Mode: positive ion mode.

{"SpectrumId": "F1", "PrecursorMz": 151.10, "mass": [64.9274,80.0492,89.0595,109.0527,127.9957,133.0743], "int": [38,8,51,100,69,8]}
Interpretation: By mass alone: 80.0492 C5H6N+. No formula scored well. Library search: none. RT 4.8 min.

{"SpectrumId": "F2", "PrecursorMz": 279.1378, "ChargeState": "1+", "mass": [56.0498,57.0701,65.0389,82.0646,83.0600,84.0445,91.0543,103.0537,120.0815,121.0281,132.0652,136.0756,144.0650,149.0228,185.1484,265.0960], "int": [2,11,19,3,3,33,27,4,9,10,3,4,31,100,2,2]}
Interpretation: By mass alone: 144.0650 C6H10NO3+, 91.0543 C7H7+, 84.0445 C4H6NO+, 65.0389 C5H5+, 57.0701 C4H9+. No formula scored well. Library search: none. RT 4.8 min.

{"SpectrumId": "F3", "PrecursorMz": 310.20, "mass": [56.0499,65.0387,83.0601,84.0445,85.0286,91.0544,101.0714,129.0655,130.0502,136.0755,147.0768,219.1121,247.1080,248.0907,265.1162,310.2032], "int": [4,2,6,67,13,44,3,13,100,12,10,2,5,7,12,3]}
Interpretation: By mass alone: 136.0755 C8H10NO+, 130.0502 C5H8NO3+, 91.0544 C7H7+, 85.0286 C4H5O2+, 84.0445 C4H6NO+, 83.0601 C4H7N2+. No formula scored well. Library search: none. RT 4.8 min.

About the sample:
Organism: Homo sapiens
Instrument: Q Exactive
Smoking: NonSmoker
Material: urine
Extract: chloroform/methanol/water (1:3:1)
Method: pHILIC, Q Exactive, positive mode MS/MS
Clinical group: resistant hypertension patients
Data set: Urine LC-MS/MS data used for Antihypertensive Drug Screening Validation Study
